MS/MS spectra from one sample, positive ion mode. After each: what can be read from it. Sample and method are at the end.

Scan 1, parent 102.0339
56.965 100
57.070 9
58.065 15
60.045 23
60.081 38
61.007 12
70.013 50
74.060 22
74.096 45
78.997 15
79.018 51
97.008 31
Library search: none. Formula: undetermined. The spectrum may be mixed. RT = 14.5 min Energy setting: 30.

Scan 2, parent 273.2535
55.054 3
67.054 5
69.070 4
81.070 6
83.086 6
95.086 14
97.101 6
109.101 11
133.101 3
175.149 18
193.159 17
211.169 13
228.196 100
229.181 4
Best ion formula, uncertain: C15H33N2O2+. This scan alone may not settle the call. RT = 14.5 min Energy setting: 30.

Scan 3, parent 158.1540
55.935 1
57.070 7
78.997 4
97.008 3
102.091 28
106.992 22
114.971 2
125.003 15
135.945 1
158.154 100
Ion C9H20NO+, likely [M+H]+ of C9H19NO; structure open. RT = 14.5 min Energy setting: 30.

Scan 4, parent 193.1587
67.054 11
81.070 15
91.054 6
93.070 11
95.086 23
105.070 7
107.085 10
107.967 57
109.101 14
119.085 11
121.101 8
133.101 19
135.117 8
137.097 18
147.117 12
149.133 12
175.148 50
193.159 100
Ion formula C13H21O+; adduct and structure open. RT = 14.7 min Energy setting: 30.

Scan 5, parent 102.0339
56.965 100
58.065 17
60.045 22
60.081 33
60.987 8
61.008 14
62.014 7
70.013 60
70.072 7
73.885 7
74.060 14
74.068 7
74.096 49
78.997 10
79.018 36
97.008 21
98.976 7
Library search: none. Formula: undetermined. The spectrum may be mixed. RT = 14.7 min Energy setting: 30.

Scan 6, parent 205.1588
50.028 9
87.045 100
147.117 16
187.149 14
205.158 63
Best ion formula, uncertain: C14H21O+. RT = 14.5 min Energy setting: 30.

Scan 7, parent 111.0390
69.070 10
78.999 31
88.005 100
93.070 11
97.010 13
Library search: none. Formula: undetermined. The spectrum may be mixed. RT = 14.7 min Energy setting: 30.

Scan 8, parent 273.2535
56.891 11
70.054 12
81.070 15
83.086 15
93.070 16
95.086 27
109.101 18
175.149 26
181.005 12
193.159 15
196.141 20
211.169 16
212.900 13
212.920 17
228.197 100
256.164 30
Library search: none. Formula: undetermined. Neutral losses: C2H7N to 228.197. Small ions: 109.101 C8H13+, 95.086 C7H11+, 83.086 C6H11+. RT = 14.8 min Energy setting: 30.

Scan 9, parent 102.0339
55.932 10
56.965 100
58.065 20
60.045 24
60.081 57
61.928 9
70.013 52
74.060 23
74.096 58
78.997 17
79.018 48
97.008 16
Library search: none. Formula: undetermined. RT = 14.6 min Energy setting: 30.

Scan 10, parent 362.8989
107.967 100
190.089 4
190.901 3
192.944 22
Likely inorganic or metal-containing ion. RT = 14.5 min Energy setting: 30.

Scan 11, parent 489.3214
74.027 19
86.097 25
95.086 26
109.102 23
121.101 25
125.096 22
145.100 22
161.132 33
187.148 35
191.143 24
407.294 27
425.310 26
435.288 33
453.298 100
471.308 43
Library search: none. Formula: undetermined. Small ions: 125.096 C8H13O+, 121.101 C9H13+, 109.102 C8H13+, 86.097 C5H12N+. Often a marker: 86.097 (leucine or isoleucine immonium); isomers are possible. RT = 14.7 min Energy setting: 30.

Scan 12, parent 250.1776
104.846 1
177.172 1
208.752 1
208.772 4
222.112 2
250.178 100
Ion formula C13H25NNaO2+; adduct and structure open. Another ion of the same compound would help confirm this. RT = 14.5 min Energy setting: 30.

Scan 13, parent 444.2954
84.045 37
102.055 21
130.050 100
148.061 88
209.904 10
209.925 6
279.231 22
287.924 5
Tentatively 2-(17-carboxyheptadecanoylamino)pentanedioic acid, O=C(O)CCCCCCCCCCCCCCCCC(=O)NC(CCC(=O)O)C(=O)O or a related isomer (C23H41NO7, [M+H]+). Likely class: Carboxylic acids and derivatives. RT = 14.5 min Energy setting: 30.
Structure candidates for C23H41NO7 [M+H]+, most likely first: 2-(17-carboxyheptadecanoylamino)pentanedioic acid, O=C(O)CCCCCCCCCCCCCCCCC(=O)NC(CCC(=O)O)C(=O)O, p=0.17; O=C(O)CCC(NC(=O)CCCCCCCC1OC1CCCCCCCCO)C(=O)O (in silico), p=0.05; CCCCCCC(O)CC1OC1CCCCCCCC(=O)NC(CCC(=O)O)C(=O)O (in silico), p=0.04; none of these, p=0.74

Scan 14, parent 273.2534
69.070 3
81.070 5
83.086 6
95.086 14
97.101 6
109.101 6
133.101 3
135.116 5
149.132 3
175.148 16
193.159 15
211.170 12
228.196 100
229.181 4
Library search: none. Ranked ion formulas (unconfirmed): C15H33N2O2+ (score 0.58, explains 51%). The first would be C15H32N2O2 as [M+H]+. Neutral losses: C2H7N to 228.196. Small ions: 109.101 C8H13+, 97.101 C7H13+, 95.086 C7H11+, 83.086 C6H11+. RT = 14.7 min Energy setting: 30.

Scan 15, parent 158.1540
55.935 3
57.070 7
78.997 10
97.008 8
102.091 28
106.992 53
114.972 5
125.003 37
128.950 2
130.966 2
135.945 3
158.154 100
Best ion formula, uncertain: C9H20NO+. RT = 14.7 min Energy setting: 30.

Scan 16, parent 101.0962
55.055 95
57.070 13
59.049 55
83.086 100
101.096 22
Ion C6H13O+, likely [M+H]+ of C6H12O; structure open. RT = 14.7 min Energy setting: 30.

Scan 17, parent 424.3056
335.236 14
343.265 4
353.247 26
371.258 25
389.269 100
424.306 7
Likely CC(CCC(=O)O)C1CCC2C3C(=O)C(O)C4CC(O)CCC4(C)C3CCC12C or a close isomer (C24H38O5, [M+NH4]+). Likely class: Steroids and steroid derivatives. RT = 14.7 min Energy setting: 30.
Structure candidates for C24H38O5 [M+NH4]+, most likely first: CC(CCC(=O)O)C1CCC2C3C(=O)C(O)C4CC(O)CCC4(C)C3CCC12C, p=0.14; none of these, p=0.86

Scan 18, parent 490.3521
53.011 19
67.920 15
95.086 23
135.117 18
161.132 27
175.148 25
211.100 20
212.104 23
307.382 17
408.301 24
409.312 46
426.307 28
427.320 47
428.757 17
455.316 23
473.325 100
Best ion formula, uncertain: C29H48NO5+. RT = 14.6 min Energy setting: 30.

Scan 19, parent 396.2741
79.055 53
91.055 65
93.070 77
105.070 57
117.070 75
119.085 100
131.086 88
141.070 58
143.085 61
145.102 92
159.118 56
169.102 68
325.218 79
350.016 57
Best ion formula, uncertain: C22H38NO5+. RT = 14.7 min Energy setting: 30.

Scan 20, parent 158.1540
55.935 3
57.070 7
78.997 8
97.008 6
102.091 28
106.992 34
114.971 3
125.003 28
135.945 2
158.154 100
Best ion formula, uncertain: C9H20NO+. RT = 14.7 min Energy setting: 30.

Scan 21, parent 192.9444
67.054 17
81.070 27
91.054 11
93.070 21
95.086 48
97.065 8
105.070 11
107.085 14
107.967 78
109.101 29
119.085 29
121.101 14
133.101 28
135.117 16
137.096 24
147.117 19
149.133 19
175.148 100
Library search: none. Formula: undetermined. The spectrum may be mixed. RT = 14.5 min Energy setting: 30.

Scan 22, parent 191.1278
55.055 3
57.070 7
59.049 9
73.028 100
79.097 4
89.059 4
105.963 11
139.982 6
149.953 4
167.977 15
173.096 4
Ion C9H19O4+, likely [M+H]+ of C9H18O4; structure open. RT = 14.5 min Energy setting: 30.
Structure candidates for C9H18O4 [M+H]+, most likely first: 2-(2-butoxyethoxy)ethyl formate, CCCCOCCOCCOC=O, p=0.13; none of these, p=0.87

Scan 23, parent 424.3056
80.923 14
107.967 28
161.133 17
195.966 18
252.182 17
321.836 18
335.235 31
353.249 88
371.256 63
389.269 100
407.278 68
Best ion formula, uncertain: C24H42NO5+. This scan alone may not settle the call. RT = 14.5 min Energy setting: 30.

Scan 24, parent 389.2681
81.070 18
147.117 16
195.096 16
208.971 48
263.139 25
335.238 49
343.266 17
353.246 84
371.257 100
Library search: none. Formula: undetermined. Neutral losses: H2O to 371.257. Small ions: 147.117 C11H15+, 81.070 C6H9+. RT = 14.6 min Energy setting: 30.

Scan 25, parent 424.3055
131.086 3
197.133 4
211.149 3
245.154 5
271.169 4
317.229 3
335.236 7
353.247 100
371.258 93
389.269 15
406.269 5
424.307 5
Likely 3-Dehydrocholic acid, CC(CCC(=O)O)C1CCC2C3C(O)CC4CC(=O)CCC4(C)C3CC(O)C12C or a close isomer (C24H38O5, [M+NH4]+). Likely class: Steroids and steroid derivatives. RT = 14.6 min Energy setting: 30.
Structure candidates for C24H38O5 [M+NH4]+, most likely first: 3-Dehydrocholic acid, CC(CCC(=O)O)C1CCC2C3C(O)CC4CC(=O)CCC4(C)C3CC(O)C12C, p=0.48; none of these, p=0.52

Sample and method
Instrument: Thermo Q Exactive Orbitrap
Study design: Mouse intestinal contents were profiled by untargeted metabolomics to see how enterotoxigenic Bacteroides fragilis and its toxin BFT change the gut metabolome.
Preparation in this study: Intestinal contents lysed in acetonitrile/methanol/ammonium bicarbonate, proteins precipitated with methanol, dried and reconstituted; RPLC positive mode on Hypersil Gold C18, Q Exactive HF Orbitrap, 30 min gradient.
Run type: pooled QC
Sample: chromatography: Reversed phase; Thermo Hypersil GOLD aQ (100 x 2.1mm,1.9um); material: Feces
Study: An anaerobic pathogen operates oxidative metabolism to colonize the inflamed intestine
